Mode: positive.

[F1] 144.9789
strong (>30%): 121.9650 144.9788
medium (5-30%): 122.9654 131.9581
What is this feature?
Reads as inorganic or metal-containing ion. This scan alone may not settle the call. RT 539 s.

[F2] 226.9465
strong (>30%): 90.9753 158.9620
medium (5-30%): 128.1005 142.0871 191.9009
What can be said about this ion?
Reads as inorganic or metal-containing ion. This scan alone may not settle the call. RT 590 s.

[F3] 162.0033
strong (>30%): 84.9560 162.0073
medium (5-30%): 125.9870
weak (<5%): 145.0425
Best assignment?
Reads as inorganic or metal-containing ion. This scan alone may not settle the call. RT 361 s.

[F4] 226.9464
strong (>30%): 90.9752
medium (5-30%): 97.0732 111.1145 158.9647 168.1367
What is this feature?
Reads as inorganic or metal-containing ion. This scan alone may not settle the call. RT 593 s.

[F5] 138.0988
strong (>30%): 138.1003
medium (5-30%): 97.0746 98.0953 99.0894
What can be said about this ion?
Reads as inorganic or metal-containing ion. This scan alone may not settle the call. RT 597 s.

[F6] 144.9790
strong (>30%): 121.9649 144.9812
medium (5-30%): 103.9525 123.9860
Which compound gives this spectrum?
Reads as inorganic or metal-containing ion. This scan alone may not settle the call. RT 574 s.

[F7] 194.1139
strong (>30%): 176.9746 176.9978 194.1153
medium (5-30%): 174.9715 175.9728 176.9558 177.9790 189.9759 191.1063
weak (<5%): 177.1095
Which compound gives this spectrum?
Reads as inorganic or metal-containing ion. This scan alone may not settle the call. RT 352 s.

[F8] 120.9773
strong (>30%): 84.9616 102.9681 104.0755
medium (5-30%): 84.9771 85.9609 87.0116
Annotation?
Reads as inorganic or metal-containing ion. RT 364 s.

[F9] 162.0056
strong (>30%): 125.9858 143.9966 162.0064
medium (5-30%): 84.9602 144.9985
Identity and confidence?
Reads as inorganic or metal-containing ion. RT 358 s.

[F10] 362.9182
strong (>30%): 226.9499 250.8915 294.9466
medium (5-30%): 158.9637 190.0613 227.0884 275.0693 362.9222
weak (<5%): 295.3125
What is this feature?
Reads as inorganic or metal-containing ion. This scan alone may not settle the call. RT 593 s.

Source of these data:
MS platform: maXis
Run type: pooled QC
Method: C18 reverse phase, ESI positive, maXis
Study: Shiseido skin samples
